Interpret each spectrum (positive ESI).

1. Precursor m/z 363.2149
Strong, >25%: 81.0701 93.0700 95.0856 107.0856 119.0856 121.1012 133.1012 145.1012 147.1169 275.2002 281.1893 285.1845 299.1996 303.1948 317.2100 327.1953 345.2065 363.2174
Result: C21H31O5+; most likely C21H30O5 as [M+H]+. No structure assigned. (p = 0.83). RT 3.3 min.
Peaks: 81.0701: C6H9+ | 93.0700: C7H9+ | 95.0856: C7H11+ | 107.0856: C8H11+ | 119.0856: C9H11+ | 133.1012: C10H13+ | 145.1012: C11H13+ | 147.1169: C11H15+ | 275.2002: C18H27O2+ loss of C3H4O3 | 281.1893: C20H25O+ loss of CH6O4 | 285.1845: C19H25O2+ loss of C2H6O3 | 299.1996: C20H27O2+ loss of CH2O2 + H2O | 303.1948: C19H27O3+ loss of C2H4O2 | 317.2100: C20H29O3+ loss of CH2O2 | 327.1953: C21H27O3+ loss of 2 H2O | 345.2065: C21H29O4+ loss of H2O | 363.2174: C21H31O5+ precursor
Structure candidates for C21H30O5 [M+H]+, most likely first: CC12CCC3C4(C)CCCC(C)(C(=O)O)C4CCC3(C1)C(C(=O)O)C2=O (7%) | CC(=O)C1CCC2C3CCC4CC(O)CCC4(C)C3C(=O)CC12C(=O)O (4%) | none of these (89%)

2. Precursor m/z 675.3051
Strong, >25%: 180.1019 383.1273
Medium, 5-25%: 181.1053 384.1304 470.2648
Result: Best ion formula, uncertain: C34H44N4NaO9+. Another ion of the same compound would help confirm this. (p = 0.53). RT 3.4 min.
Peaks: 180.1019: C10H14NO2+

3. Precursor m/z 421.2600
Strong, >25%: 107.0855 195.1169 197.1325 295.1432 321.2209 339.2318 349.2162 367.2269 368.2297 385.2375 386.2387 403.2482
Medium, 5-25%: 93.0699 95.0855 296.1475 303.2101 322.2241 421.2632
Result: C24H37O6+; most likely C24H36O6 as [M+H]+. No structure assigned. (p = 0.78). RT 3.2 min.
Peaks: 93.0699: C7H9+ | 95.0855: C7H11+ | 107.0855: C8H11+ | 195.1169: C15H15+ | 197.1325: C15H17+ | 303.2101: C23H27+ | 321.2209: C23H29O+ | 339.2318: C23H31O2+ loss of CH6O4 | 349.2162: C24H29O2+ loss of H8O4 | 367.2269: C24H31O3+ loss of 3 H2O | 385.2375: C24H33O4+ loss of 2 H2O | 403.2482: C24H35O5+ loss of H2O | 421.2632: C24H37O6+ precursor

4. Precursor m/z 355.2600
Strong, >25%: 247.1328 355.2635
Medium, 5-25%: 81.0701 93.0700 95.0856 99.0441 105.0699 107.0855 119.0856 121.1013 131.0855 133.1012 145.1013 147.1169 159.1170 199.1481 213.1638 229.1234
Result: The ion is C24H35O2+. (p = 0.91). RT 3.2 min.
Peaks: 81.0701: C6H9+ | 93.0700: C7H9+ | 95.0856: C7H11+ | 99.0441: C5H7O2+ | 105.0699: C8H9+ | 107.0855: C8H11+ | 119.0856: C9H11+ | 131.0855: C10H11+ | 133.1012: C10H13+ | 145.1013: C11H13+ | 147.1169: C11H15+ | 159.1170: C12H15+ | 199.1481: C15H19+ | 213.1638: C16H21+ | 229.1234: C15H17O2+ | 355.2635: C24H35O2+ precursor
Structure candidates for C24H38O4 [M+H-2H2O]+, most likely first: 12alpha-hydroxy-3-oxo-5beta-cholan-24-oate, CC(CCC(=O)O)C1CCC2C3CCC4CC(=O)CCC4(C)C3CC(O)C12C (7%) | CC(CCC(=O)O)C1CCC2C3CC(=O)C4CC(O)CCC4(C)C3CCC12C (6%) | none of these (87%)

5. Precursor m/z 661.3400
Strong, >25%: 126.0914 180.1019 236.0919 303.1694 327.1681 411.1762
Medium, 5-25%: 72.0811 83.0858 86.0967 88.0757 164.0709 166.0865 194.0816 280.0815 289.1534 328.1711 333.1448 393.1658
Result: Best ion formula, uncertain: C33H49N4O10+. (p = 0.70). RT 3.3 min.
Peaks: 72.0811: C4H10N+ | 83.0858: C6H11+ | 86.0967: C5H12N+ | 88.0757: C4H10NO+ | 126.0914: C7H12NO+ | 164.0709: C9H10NO2+ | 166.0865: C9H12NO2+ | 180.1019: C10H14NO2+ | 194.0816: C10H12NO3+ | 236.0919: C12H14NO4+ | 280.0815: C13H14NO6+ | 289.1534: C16H21N2O3+ | 303.1694: C17H23N2O3+ | 333.1448: C17H21N2O5+ | 393.1658: C19H25N2O7+ | 411.1762: C19H27N2O8+

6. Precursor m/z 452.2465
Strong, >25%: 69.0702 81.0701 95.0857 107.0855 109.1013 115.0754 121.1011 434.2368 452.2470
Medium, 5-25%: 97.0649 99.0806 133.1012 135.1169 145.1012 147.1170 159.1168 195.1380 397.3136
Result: Tentative formulas, best first: C20H38NO10+ (score 0.53, explains 96%); C24H38NO5S+ (score 0.27, explains 96%). Assuming C20H38NO10+: main product ions: 434.2368 C20H36NO9+, 195.1380 C12H19O2+, 159.1168 C12H15+, 147.1170 C11H15+, 145.1012 C11H13+, 135.1169 C10H15+, 133.1012 C10H13+, 115.0754 C6H11O2+, 109.1013 C8H13+, 107.0855 C8H11+, 99.0806 C6H11O+, 97.0649 C6H9O+, 95.0857 C7H11+, 81.0701 C6H9+, 69.0702 C5H9+. Precursor loses H2O to 434.2368. RT 3.2 min.

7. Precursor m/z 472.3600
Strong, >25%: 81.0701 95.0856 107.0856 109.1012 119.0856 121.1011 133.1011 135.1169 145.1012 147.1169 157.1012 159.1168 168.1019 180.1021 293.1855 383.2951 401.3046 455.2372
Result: Best ion formula, uncertain: C26H50NO6+. (p = 0.68). RT 3.3 min.
Peaks: 81.0701: C6H9+ | 95.0856: C7H11+ | 107.0856: C8H11+ | 109.1012: C8H13+ | 119.0856: C9H11+ | 133.1011: C10H13+ | 135.1169: C10H15+ | 145.1012: C11H13+ | 147.1169: C11H15+ | 157.1012: C12H13+ | 159.1168: C12H15+ | 168.1019: C9H14NO2+ | 180.1021: C10H14NO2+ | 383.2951: C26H39O2+ loss of H11NO4 | 401.3046: C26H41O3+ loss of H9NO3

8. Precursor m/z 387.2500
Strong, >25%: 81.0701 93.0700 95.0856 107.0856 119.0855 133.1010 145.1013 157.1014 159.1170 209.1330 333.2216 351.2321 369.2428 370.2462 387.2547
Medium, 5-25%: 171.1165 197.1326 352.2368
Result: Best ion formula, uncertain: C24H35O4+. A better scan would help confirm this. (p = 0.89). RT 3.2 min.
Peaks: 81.0701: C6H9+ | 93.0700: C7H9+ | 95.0856: C7H11+ | 107.0856: C8H11+ | 119.0855: C9H11+ | 133.1010: C10H13+ | 145.1013: C11H13+ | 157.1014: C12H13+ | 159.1170: C12H15+ | 171.1165: C13H15+ | 197.1326: C15H17+ | 209.1330: C16H17+ | 333.2216: C24H29O+ loss of 3 H2O | 351.2321: C24H31O2+ loss of 2 H2O | 369.2428: C24H33O3+ loss of H2O | 387.2547: C24H35O4+ precursor
Structure candidates, most likely first: CC(C=CC(=O)O)C1CCC2C3C(=O)C=C4CC(O)CCC4(C)C3CCC12C as [M+H]+ (in silico) (11%) | 2beta,3beta-Dihydroxy-6-oxo-5alpha-chol-7-en-24-oic acid, CC(CCC(=O)O)C1CCC2C3=CC(=O)C4CC(O)C(O)CC4(C)C3CCC21C as [M+H-H2O]+ (3%) | none of these (86%)

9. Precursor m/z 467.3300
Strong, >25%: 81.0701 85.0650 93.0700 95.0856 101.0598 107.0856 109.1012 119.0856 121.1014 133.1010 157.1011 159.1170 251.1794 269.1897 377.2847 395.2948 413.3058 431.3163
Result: Tentative formulas, best first: C27H48O4P+ (score 0.09, explains 100%). Small ions: 159.1170 C12H15+, 157.1011 C12H13+, 133.1010 C10H13+, 119.0856 C9H11+, 109.1012 C8H13+, 107.0856 C8H11+, 95.0856 C7H11+, 93.0700 C7H9+, 81.0701 C6H9+. RT 3.3 min.

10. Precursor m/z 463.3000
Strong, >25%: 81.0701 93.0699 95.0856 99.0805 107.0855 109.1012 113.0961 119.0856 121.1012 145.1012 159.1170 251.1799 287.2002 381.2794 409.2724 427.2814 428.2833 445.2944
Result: Precursor loses 2 H2O to 427.2814. Small ions: 159.1170 C12H15+, 145.1012 C11H13+, 119.0856 C9H11+, 109.1012 C8H13+, 107.0855 C8H11+, 95.0856 C7H11+, 93.0699 C7H9+, 81.0701 C6H9+. RT 3.3 min.

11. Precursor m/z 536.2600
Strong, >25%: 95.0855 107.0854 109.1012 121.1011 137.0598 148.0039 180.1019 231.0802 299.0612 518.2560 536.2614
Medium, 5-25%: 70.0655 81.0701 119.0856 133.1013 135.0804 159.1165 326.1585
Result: Small ions: 159.1165 C12H15+, 133.1013 C10H13+, 119.0856 C9H11+, 109.1012 C8H13+, 107.0854 C8H11+, 95.0855 C7H11+, 81.0701 C6H9+, 70.0655 C4H8N+. RT 3.3 min.

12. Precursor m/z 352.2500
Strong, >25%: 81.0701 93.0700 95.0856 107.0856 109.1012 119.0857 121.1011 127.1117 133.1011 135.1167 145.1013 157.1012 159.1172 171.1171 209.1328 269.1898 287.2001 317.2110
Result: Best ion formula, uncertain: C20H34NO4+. (p = 0.72). RT 3.3 min.
Peaks: 81.0701: C6H9+ | 93.0700: C7H9+ | 95.0856: C7H11+ | 107.0856: C8H11+ | 109.1012: C8H13+ | 119.0857: C9H11+ | 127.1117: C8H15O+ | 133.1011: C10H13+ | 135.1167: C10H15+ | 145.1013: C11H13+ | 157.1012: C12H13+ | 159.1172: C12H15+ | 171.1171: C13H15+ | 269.1898: C19H25O+ loss of CH9NO3 | 287.2001: C19H27O2+ loss of CH7NO2 | 317.2110: C20H29O3+ loss of H2O + NH3

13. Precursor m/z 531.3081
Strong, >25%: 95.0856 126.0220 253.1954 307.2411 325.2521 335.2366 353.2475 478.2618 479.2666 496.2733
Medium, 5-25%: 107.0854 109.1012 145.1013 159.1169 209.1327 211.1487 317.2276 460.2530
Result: Tentatively CC(C=CC(=O)NCCS(=O)(=O)O)C1CCC2C3C(O)C(O)C4CC(O)CCC4(C)C3CCC12C (C26H43NO7S, [M+NH4]+). (p = 0.60). RT 3.3 min.
Peaks: 95.0856: C7H11+ | 107.0854: C8H11+ | 109.1012: C8H13+ | 126.0220: C2H8NO3S+ | 145.1013: C11H13+ | 159.1169: C12H15+ | 211.1487: C16H19+ | 253.1954: C19H25+ | 325.2521: C23H33O+ | 460.2530: C26H38NO4S+ loss of H9NO3 | 478.2618: C26H40NO5S+ loss of 2 H2O + NH3 | 496.2733: C26H42NO6S+ loss of H2O + NH3
Structure candidates for C26H43NO7S [M+NH4]+, most likely first: CC(C=CC(=O)NCCS(=O)(=O)O)C1CCC2C3C(O)C(O)C4CC(O)CCC4(C)C3CCC12C (60%) | none of these (40%)

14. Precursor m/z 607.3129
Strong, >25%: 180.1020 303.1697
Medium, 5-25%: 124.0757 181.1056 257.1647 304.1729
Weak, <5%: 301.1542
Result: C33H43N4O7+; most likely C33H42N4O7 as [M+H]+. No structure assigned. Class: Tetrapyrroles and derivatives. (p = 0.88). RT 3.3 min.
Peaks: 124.0757: C7H10NO+ | 180.1020: C10H14NO2+ | 257.1647: C16H21N2O+ | 301.1542: C17H21N2O3+ | 303.1697: C17H23N2O3+

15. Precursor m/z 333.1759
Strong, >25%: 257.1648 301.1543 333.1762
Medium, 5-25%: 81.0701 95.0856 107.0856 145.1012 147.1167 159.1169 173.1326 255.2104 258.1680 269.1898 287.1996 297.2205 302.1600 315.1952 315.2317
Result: Best ion formula, uncertain: C16H26N2NaO4+. The call may need more than this one scan. (p = 0.52). RT 3.3 min.
Peaks: 81.0701: C6H9+ | 95.0856: C7H11+ | 107.0856: C8H11+ | 145.1012: C11H13+ | 147.1167: C11H15+ | 159.1169: C12H15+ | 173.1326: C13H17+ | 257.1648: C16H21N2O+ loss of H5NaO3 | 301.1543: C15H22N2NaO3+ loss of CH4O | 302.1600: C15H23N2NaO3+• | 333.1762: C16H26N2NaO4+ precursor

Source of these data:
Species: Rattus norvegicus
Mass spectrometer: Q Exactive
Material: feces
Data set: ONR RatStudy
